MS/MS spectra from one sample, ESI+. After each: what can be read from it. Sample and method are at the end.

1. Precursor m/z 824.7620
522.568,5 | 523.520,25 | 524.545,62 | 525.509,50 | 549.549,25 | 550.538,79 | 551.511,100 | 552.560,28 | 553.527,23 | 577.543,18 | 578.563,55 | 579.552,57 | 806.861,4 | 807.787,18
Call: Best ion formula, uncertain: C51H100NO6+. The selected precursor is its M+2 isotope peak. RT = 27.8 min

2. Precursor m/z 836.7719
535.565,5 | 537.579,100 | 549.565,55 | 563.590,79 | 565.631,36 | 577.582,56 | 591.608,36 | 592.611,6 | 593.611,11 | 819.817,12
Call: Ion formula C52H102NO6+; adduct and structure open. This scan alone may not settle the call. RT = 27.9 min

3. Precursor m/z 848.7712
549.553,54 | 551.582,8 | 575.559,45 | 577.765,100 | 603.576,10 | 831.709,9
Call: Best ion formula, uncertain: C53H102NO6+. RT = 27.9 min

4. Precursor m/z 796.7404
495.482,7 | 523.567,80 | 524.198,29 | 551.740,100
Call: Best ion formula, uncertain: C49H98NO6+. RT = 27.8 min

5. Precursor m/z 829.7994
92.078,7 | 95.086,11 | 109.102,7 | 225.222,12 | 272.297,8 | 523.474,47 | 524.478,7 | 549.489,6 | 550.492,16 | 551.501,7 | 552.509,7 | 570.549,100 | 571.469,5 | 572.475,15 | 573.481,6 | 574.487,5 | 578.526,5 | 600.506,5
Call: Small ions: 109.102 C8H13+, 95.086 C7H11+. No formula scored well. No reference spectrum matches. RT = 27.9 min

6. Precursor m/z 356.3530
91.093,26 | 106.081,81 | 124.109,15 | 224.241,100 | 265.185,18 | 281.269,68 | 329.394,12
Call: Best ion formula, uncertain: C22H46NO2+. Some main peaks are unassigned, so the spectrum may be mixed. RT = 27.7 min

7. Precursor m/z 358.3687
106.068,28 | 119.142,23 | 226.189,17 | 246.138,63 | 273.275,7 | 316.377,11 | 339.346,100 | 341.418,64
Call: Best ion formula, uncertain: C22H48NO2+. RT = 27.9 min

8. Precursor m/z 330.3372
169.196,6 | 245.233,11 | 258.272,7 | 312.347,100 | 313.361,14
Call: Ion formula C20H44NO2+; adduct and structure open. Some main peaks are unassigned, so the spectrum may be mixed. RT = 27.8 min

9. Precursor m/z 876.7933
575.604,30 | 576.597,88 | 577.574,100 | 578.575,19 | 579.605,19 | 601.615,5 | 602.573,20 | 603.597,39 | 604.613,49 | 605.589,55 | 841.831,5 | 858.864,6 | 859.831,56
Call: Best ion formula, uncertain: C55H104NO6+. The selected precursor is its M+2 isotope peak. RT = 27.9 min

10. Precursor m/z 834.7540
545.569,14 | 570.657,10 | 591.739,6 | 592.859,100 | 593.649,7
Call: Best ion formula, uncertain: C52H100NO6+. This scan alone may not settle the call. Some main peaks are unassigned, so the spectrum may be mixed. RT = 27.8 min

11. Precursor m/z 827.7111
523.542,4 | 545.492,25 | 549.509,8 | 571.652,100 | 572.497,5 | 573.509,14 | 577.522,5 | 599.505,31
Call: Best ion formula, uncertain: C51H96NaO6+. RT = 27.8 min

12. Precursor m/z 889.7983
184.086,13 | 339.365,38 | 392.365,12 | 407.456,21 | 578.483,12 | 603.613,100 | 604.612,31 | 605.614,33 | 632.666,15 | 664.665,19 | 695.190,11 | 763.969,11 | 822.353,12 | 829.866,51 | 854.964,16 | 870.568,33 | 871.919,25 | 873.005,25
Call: Best ion formula, uncertain: C55H105N2O6+. Another ion of the same compound would help confirm this. RT = 27.8 min

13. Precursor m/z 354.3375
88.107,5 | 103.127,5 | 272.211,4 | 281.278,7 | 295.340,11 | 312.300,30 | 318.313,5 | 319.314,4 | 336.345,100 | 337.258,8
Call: Best ion formula, uncertain: C22H44NO2+. Some main peaks are unassigned, so the spectrum may be mixed. RT = 27.7 min

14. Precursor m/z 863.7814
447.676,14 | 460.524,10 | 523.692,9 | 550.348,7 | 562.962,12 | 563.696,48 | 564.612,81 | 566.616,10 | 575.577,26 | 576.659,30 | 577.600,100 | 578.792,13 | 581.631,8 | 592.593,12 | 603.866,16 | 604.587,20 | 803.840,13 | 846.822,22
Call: Best ion formula, uncertain: C53H103N2O6+. Another ion of the same compound would help confirm this. RT = 27.8 min

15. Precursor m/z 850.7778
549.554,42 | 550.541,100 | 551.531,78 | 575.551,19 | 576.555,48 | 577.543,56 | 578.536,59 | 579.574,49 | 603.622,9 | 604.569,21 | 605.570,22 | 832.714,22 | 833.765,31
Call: Best ion formula, uncertain: C53H102NO6+. The selected precursor is its M+2 isotope peak. RT = 27.8 min

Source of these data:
Organism: Homo sapiens
MS platform: LTQ Orbitrap Velos
Run details: time: 48 h; material: cells; treatment: viral protein NSP10 plasmid; strain: HEK293T
Study: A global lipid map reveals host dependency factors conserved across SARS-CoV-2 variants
